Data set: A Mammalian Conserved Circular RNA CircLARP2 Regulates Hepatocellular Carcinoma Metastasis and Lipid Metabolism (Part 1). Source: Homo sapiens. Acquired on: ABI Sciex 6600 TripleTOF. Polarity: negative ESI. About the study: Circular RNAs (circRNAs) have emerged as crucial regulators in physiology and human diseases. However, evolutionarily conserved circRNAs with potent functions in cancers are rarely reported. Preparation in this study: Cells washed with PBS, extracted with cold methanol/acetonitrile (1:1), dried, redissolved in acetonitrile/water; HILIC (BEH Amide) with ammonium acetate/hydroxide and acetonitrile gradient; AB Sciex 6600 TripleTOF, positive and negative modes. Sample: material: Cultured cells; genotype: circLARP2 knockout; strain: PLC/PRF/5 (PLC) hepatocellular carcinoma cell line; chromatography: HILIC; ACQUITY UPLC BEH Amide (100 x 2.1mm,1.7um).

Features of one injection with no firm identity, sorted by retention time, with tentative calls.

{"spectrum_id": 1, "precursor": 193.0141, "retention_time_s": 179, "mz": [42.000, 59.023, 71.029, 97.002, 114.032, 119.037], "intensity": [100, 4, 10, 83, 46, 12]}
[M+Cl]- of C4H6N4O3, probably Allantoin, NC(=O)NC1N=C(O)N=C1O. Likely class: Azoles. (p = 0.89).
Possible structures for C4H6N4O3 [M+Cl]- (probability): Allantoin, NC(=O)NC1N=C(O)N=C1O: 0.89; other: 0.11
Peaks: 42.000: CNO- cyanate; 114.032: C3H4N3O2-

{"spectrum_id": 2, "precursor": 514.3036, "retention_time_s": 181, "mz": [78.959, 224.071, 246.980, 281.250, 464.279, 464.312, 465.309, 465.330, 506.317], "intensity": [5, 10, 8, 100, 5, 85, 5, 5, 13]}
Best ion formula, uncertain: C24H50ClNO6P-. A better scan would help confirm this. (p = 0.69).
Peaks: 281.250: C18H33O2-; 465.330: C24H50O6P-

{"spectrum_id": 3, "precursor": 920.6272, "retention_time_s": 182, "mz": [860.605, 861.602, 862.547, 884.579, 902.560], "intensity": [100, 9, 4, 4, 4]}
Tentatively the lipid Hex2Cer 34:1;O2 (C46H87NO13, [M+CH3COO]-). (p = 0.51).
Peaks: 860.605: C46H86NO13-; 862.547: C44H80NO15-

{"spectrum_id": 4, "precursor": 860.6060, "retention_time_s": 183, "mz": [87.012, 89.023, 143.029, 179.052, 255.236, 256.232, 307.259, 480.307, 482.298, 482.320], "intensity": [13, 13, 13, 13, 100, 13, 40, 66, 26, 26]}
Best ion formula, uncertain: C46H86NO13-. A better scan would help confirm this. (p = 0.81).
Peaks: 89.023: C3H5O3-; 482.298: C22H44NO10-

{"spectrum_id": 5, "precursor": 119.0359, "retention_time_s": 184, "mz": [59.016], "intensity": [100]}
Best ion formula, uncertain: C4H7O4-. Possibly formed in the source. Some main peaks are unassigned, so the spectrum may be mixed.

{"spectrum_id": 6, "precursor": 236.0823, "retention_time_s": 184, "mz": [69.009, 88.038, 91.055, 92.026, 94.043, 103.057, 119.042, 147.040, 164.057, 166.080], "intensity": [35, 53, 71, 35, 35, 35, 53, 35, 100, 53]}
Fragments with one fitting formula: 91.055 C7H7-, 69.009 C2HN2O-.

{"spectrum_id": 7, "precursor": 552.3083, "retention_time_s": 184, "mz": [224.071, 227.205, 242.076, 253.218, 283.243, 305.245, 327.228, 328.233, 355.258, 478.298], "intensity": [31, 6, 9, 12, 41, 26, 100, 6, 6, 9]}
Ion formula C29H47NO7P-; adduct and structure open. Likely class: Glycerophospholipids. A better scan would help confirm this. (p = 0.95).
Peaks: 224.071: C14H10NO2-; 253.218: C16H29O2-; 283.243: C21H31-; 305.245: C20H33O2-; 327.228: C15H36O5P-; 355.258: C17H40O5P-

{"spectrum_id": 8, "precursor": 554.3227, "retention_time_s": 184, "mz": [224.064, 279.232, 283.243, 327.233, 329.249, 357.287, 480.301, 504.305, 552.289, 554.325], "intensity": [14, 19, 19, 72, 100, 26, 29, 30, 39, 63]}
Tentatively the lipid LPE 24:5 (C29H50NO7P, [M-H]-). (p = 0.58).
Peaks: 279.232: C18H31O2-; 283.243: C21H31-; 327.233: C22H31O2-; 329.249: C22H33O2-; 504.305: C25H47NO7P-; 554.325: C29H49NO7P- precursor

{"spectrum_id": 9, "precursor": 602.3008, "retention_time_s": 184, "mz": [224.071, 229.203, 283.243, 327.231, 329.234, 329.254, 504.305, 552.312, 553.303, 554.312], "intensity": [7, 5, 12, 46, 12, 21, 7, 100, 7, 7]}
Best ion formula, uncertain: C30H50ClNO7P-.

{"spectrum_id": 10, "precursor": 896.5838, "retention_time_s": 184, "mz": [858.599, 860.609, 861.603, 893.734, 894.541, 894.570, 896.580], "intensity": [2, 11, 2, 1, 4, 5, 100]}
Best ion formula, uncertain: C46H87ClNO13-. Another ion of the same compound would help confirm this.

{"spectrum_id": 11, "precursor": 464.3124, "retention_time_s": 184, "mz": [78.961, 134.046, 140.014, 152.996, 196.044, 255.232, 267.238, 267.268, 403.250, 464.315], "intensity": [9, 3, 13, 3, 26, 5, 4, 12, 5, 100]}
Best ion formula, uncertain: C23H47NO6P-. A better scan would help confirm this.

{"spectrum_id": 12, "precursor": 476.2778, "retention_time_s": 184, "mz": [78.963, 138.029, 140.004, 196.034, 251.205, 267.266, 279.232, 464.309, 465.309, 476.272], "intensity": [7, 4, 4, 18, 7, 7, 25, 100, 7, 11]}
Best ion formula, uncertain: C23H43NO7P-. Some main peaks are unassigned, so the spectrum may be mixed.

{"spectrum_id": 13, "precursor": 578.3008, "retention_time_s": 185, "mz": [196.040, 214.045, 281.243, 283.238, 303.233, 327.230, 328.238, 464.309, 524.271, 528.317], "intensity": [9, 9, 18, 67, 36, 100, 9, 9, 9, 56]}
Best ion formula, uncertain: C25H48F3NO8P-. Another ion of the same compound would help confirm this. (p = 0.58)

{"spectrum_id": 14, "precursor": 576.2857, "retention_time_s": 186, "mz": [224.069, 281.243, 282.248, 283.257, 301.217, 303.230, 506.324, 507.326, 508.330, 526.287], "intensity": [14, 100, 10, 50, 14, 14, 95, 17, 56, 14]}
Best ion formula, uncertain: C25H46F3NO8P-. Another ion of the same compound would help confirm this.

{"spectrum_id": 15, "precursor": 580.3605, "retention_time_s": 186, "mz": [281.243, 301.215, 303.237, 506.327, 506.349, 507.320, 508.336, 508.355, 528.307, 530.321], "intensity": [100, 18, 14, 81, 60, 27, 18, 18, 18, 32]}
Best ion formula, uncertain: C28H55NO9P-. A better scan would help confirm this.
